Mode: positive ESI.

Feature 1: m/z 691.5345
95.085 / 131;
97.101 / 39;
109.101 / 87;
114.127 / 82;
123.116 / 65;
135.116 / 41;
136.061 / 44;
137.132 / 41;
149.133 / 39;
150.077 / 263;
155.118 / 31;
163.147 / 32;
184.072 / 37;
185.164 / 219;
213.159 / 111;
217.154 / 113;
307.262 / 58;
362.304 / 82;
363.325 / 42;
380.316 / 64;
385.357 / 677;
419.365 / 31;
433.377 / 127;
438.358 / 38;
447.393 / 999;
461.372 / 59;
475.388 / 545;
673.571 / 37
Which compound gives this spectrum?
Small ions: 150.077 C6H8N5+, 123.116 C9H15+, 114.127 C7H16N+, 109.101 C8H13+, 95.085 C7H11+. Ranked ion formulas (unconfirmed): C39H71N4O6+ (score 0.14, explains 91%). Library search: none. It comes off at 800 s.

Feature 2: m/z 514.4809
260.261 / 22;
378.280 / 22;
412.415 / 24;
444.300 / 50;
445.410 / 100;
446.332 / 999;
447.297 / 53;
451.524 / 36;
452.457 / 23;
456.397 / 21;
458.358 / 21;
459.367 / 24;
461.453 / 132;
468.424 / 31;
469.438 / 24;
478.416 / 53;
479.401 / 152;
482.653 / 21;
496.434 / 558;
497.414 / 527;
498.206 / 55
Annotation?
Ion formula probably C31H64NO4+. A better scan would help confirm this. Much of the strong signal is not assigned to this ion. It comes off at 796 s.

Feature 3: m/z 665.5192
118.086 / 34;
171.148 / 34;
185.164 / 214 C10H21N2O+;
213.159 / 124 C11H21N2O2+;
217.154 / 207 C10H21N2O3+;
336.288 / 63 C21H38NO2+;
354.299 / 50 C21H40NO3+;
384.325 / 119 C26H42NO+;
421.378 / 818 C26H49N2O2+;
449.373 / 999 C27H49N2O3+;
466.400 / 26;
467.383 / 45 C27H51N2O4+;
520.447 / 29;
665.510 / 42
What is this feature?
Ion formula probably C37H69N4O6+. It comes off at 780 s.

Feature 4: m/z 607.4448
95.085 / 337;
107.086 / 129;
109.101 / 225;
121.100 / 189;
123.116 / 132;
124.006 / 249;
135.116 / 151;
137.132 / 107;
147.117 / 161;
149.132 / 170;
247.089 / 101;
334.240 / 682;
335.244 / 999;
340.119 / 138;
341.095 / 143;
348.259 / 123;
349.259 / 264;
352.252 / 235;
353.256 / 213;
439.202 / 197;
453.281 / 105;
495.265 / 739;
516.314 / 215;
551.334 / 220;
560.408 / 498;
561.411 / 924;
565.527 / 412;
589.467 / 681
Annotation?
Small ions: 149.132 C11H17+, 147.117 C11H15+, 137.132 C10H17+, 135.116 C10H15+, 123.116 C9H15+, 121.100 C9H13+, 109.101 C8H13+, 107.086 C8H11+, 95.085 C7H11+. No formula scored well. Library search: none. It comes off at 788 s.

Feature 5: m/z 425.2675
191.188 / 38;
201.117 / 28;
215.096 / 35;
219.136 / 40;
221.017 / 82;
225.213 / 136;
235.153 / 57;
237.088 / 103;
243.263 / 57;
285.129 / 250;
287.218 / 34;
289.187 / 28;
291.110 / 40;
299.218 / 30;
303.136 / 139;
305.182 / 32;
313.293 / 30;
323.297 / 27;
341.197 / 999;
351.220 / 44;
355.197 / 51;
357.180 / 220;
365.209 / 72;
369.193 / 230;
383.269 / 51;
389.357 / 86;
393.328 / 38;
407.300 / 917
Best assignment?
Ion formula probably C27H37O4+. A better scan would help confirm this. Much of the strong signal is not assigned to this ion. It comes off at 768 s.

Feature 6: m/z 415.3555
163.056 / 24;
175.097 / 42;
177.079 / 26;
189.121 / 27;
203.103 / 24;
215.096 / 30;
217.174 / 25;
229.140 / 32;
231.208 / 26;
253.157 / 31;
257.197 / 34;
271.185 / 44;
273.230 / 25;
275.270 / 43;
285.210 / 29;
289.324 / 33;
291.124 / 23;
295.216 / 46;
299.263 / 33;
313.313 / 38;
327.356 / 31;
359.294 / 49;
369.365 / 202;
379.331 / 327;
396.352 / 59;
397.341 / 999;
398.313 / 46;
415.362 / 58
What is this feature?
Ion formula probably C28H47O2+. It comes off at 790 s.

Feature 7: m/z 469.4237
95.085 / 93 C7H11+;
97.064 / 25 C6H9O+;
97.101 / 122 C7H13+;
107.085 / 23 C8H11+;
109.101 / 71 C8H13+;
111.080 / 33 C7H11O+;
111.116 / 69 C8H15+;
115.075 / 23 C6H11O2+;
121.101 / 67 C9H13+;
123.116 / 51 C9H15+;
125.096 / 52 C8H13O+;
135.116 / 83 C10H15+;
137.132 / 26 C10H17+;
139.111 / 75 C9H15O+;
143.106 / 23 C8H15O2+;
149.132 / 81 C11H17+;
153.127 / 65 C10H17O+;
163.148 / 64 C12H19+;
167.142 / 49 C11H19O+;
177.163 / 42 C13H21+;
181.158 / 38 C12H21O+;
191.179 / 33 C14H23+;
195.174 / 30 C13H23O+;
209.189 / 26 C14H25O+;
359.366 / 66 C26H47+;
377.377 / 152 C26H49O+ (C3H8O3 lost);
451.413 / 129 C29H55O3+ (H2O lost);
469.424 / 999 C29H57O4+ (precursor)
What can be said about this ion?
Tentatively the lipid MG 26:1 (C29H56O4, [M+H]+). It comes off at 781 s.

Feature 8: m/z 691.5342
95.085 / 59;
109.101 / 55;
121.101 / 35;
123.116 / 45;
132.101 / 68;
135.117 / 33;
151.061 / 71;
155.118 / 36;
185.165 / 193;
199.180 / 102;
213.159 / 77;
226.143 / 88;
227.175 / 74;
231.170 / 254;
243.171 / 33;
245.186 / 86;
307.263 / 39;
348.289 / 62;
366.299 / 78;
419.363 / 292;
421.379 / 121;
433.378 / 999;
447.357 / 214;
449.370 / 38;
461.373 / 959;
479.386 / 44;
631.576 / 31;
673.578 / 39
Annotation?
Small ions: 132.101 C6H14NO2+, 109.101 C8H13+, 95.085 C7H11+. Ranked ion formulas (unconfirmed): C39H71N4O6+ (score 0.26, explains 97%); C37H76N2O7P+ (score 0.15, explains 97%). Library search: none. It comes off at 769 s.

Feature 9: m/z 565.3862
95.085 / 394 C7H11+;
109.101 / 323 C8H13+;
121.101 / 184 C9H13+;
135.116 / 348 C10H15+;
168.078 / 219 C9H12O3+•;
221.080 / 470 C12H13O4+;
235.096 / 286 C13H15O4+;
289.142 / 561 C17H21O4+;
291.158 / 642 C17H23O4+;
292.263 / 239;
293.138 / 884 C16H21O5+;
307.153 / 767 C17H23O5+;
310.272 / 181;
339.193 / 254 C22H27O3+;
343.190 / 276 C21H27O4+;
345.204 / 220 C21H29O4+;
355.189 / 359 C22H27O4+;
357.205 / 609 C22H29O4+;
361.199 / 291 C21H29O5+;
373.200 / 573 C22H29O5+;
411.251 / 215 C26H35O4+;
423.251 / 463 C27H35O4+;
425.265 / 301 C27H37O4+;
441.261 / 530 C27H37O5+;
497.326 / 422 C31H45O5+ (C5H8 lost);
509.325 / 729 C32H45O5+ (C4H8 lost);
533.278 / 999;
565.387 / 692 C36H53O5+ (precursor)
Annotation?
C36H53O5+; most likely C36H52O5 as [M+H]+. No structure assigned. Class: Prenol lipids. It comes off at 798 s.

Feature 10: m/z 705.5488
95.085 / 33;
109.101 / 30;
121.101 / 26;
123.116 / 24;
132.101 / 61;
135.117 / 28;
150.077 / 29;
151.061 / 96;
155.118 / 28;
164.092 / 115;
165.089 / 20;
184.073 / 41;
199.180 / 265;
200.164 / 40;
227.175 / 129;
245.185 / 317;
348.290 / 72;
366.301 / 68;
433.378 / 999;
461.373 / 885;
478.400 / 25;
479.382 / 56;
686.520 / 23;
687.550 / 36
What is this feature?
Small ions: 164.092 C7H10N5+, 132.101 C6H14NO2+. No formula scored well. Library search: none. It comes off at 802 s.

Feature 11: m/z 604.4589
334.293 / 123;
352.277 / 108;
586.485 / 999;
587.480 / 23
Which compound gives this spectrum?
Composition C33H66NO6S+; not identified further. A better scan would help confirm this. Much of the strong signal is not assigned to this ion. It comes off at 778 s.

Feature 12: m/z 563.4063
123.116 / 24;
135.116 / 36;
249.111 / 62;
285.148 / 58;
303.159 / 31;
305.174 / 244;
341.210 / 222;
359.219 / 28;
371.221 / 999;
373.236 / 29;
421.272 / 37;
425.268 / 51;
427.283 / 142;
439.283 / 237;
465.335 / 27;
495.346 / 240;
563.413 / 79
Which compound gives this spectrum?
Ranked ion formulas (unconfirmed): C37H55O4+ (score 0.69, explains 100%). If C37H55O4+: peaks explained: 495.346 C32H47O4+, 439.283 C28H39O4+, 427.283 C27H39O4+, 425.268 C27H37O4+, 371.221 C23H31O4+, 341.210 C22H29O3+, 305.174 C18H25O4+, 285.148 C18H21O3+, 249.111 C14H17O4+. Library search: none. It comes off at 827 s.

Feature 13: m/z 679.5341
132.102 / 47 C6H14NO2+;
199.180 / 253 C11H23N2O+;
200.163 / 29;
227.175 / 87 C12H23N2O2+;
245.185 / 214 C12H25N2O3+;
322.273 / 50 C20H36NO2+;
340.283 / 43 C20H38NO3+;
407.362 / 931 C25H47N2O2+;
435.357 / 999 C26H47N2O3+;
452.382 / 24;
453.368 / 65 C26H49N2O4+;
520.446 / 32;
679.536 / 131 C38H71N4O6+ (precursor)
Annotation?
Ion formula probably C38H71N4O6+. It comes off at 770 s.

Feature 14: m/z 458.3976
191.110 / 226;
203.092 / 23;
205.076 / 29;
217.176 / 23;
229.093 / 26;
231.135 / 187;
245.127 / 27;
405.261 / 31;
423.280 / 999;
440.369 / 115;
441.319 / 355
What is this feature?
Composition C30H52NO2+; not identified further. A better scan would help confirm this. Much of the strong signal is not assigned to this ion. It comes off at 825 s.

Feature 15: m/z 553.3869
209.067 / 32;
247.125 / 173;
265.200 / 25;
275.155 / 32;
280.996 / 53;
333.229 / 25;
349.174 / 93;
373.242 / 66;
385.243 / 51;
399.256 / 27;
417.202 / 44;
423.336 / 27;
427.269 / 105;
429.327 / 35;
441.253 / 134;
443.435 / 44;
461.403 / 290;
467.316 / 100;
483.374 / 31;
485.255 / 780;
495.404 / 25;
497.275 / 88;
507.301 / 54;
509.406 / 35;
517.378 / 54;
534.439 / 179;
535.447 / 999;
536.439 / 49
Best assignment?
Composition C35H53O5+; not identified further. A better scan would help confirm this. Much of the strong signal is not assigned to this ion. It comes off at 801 s.

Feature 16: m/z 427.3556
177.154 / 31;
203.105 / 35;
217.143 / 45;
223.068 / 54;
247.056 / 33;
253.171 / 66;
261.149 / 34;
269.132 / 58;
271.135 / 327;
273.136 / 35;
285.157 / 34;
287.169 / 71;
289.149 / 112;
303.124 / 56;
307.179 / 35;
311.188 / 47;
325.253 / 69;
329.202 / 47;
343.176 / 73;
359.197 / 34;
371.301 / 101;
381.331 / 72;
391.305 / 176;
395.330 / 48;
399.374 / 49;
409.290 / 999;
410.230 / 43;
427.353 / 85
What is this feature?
Ion formula probably C29H47O2+. A better scan would help confirm this. Much of the strong signal is not assigned to this ion. It comes off at 805 s.

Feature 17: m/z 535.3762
95.085 / 86 C7H11+;
97.101 / 44 C7H13+;
100.112 / 39;
107.085 / 30;
109.101 / 87 C8H13+;
121.101 / 42 C9H13+;
123.116 / 62 C9H15+;
135.116 / 82 C10H15+;
147.117 / 27;
149.132 / 40;
219.101 / 34;
221.081 / 109 C12H13O4+;
275.127 / 51 C16H19O4+;
277.143 / 256 C16H21O4+;
285.148 / 65 C18H21O3+;
325.178 / 32;
331.189 / 42 C20H27O4+;
341.210 / 175 C22H29O3+;
343.190 / 999 C21H27O4+;
345.205 / 38;
393.241 / 48 C26H33O3+;
397.238 / 38;
399.251 / 61 C25H35O4+;
411.252 / 159 C26H35O4+;
449.304 / 33;
461.434 / 28;
467.314 / 121 C30H43O4+ (C5H8 lost);
517.404 / 31
Identity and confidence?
Ion formula probably C35H51O4+. Class: Prenol lipids. It comes off at 792 s.

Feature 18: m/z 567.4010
109.101 / 49 C8H13+;
125.107 / 135;
135.116 / 89 C10H15+;
184.073 / 82;
219.101 / 76 C13H15O3+;
223.096 / 258 C12H15O4+;
235.096 / 118 C13H15O4+;
239.091 / 485 C12H15O5+;
273.147 / 44 C17H21O3+;
275.163 / 50 C17H23O3+;
285.148 / 176 C18H21O3+;
289.143 / 98 C17H21O4+;
291.158 / 280 C17H23O4+;
293.137 / 62 C16H21O5+;
295.153 / 368 C16H23O5+;
303.158 / 70 C18H23O4+;
341.210 / 234 C22H29O3+;
345.205 / 138 C21H29O4+;
357.205 / 783 C22H29O4+;
359.221 / 258 C22H31O4+;
363.216 / 65 C21H31O5+;
375.215 / 999 C22H31O5+;
411.252 / 79 C26H35O4+;
413.267 / 61 C26H37O4+;
425.267 / 76 C27H37O4+;
431.278 / 56 C26H39O5+;
443.279 / 53 C27H39O5+;
447.419 / 55
Annotation?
C36H55O5+; most likely C36H54O5 as [M+H]+. No structure assigned. It comes off at 759 s.
Ranked candidates for C36H54O5 [M+H]+: 0.06 CCC(C)C(=O)C12C(=O)C3(CC=C(C)CCC=C(C)C)CC(CC(C(C)(C)O)C(CC=C(C)C)(C3=O)C1=O)C2(C)C; 0.04 CCC(C)C(=O)C1C(=O)C2(CC=C(C)C)OC(=O)C(CC=C(C)CCC=C(C)C)(CC(CC=C(C)C)C1(C)C)C2=O; 0.90 other

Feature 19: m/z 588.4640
109.101 / 22;
124.006 / 137 C2H6NO3S+;
254.247 / 21;
334.240 / 974 C17H36NO3S+;
352.250 / 999 C17H38NO4S+;
570.453 / 280 C33H64NO4S+ (H2O lost);
588.464 / 161 C33H66NO5S+ (precursor)
What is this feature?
Tentatively CCCCCCC=CCCCCCCCC(=O)NC(CS(=O)(=O)O)C(O)CCCCCCCCCCCCCC or a related isomer (C33H65NO5S, [M+H]+). Class: Fatty Acyls. It comes off at 834 s.
Ranked candidates for C33H65NO5S [M+H]+: 0.59 CCCCCCC=CCCCCCCCC(=O)NC(CS(=O)(=O)O)C(O)CCCCCCCCCCCCCC; 0.41 other

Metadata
Source given for the study: soil microbial community
Acquired on: LTQ Orbitrap Velos Pro
Preparation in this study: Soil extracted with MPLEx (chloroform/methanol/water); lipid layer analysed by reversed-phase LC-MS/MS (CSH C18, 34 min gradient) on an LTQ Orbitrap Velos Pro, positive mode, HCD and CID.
Sample metadata: treatment: rewetting with water to 19% gravimetric water; time: 20 min after wet-up; method: LC-MS/MS positive mode, reversed-phase lipidomics; material: arid grassland soil
Project: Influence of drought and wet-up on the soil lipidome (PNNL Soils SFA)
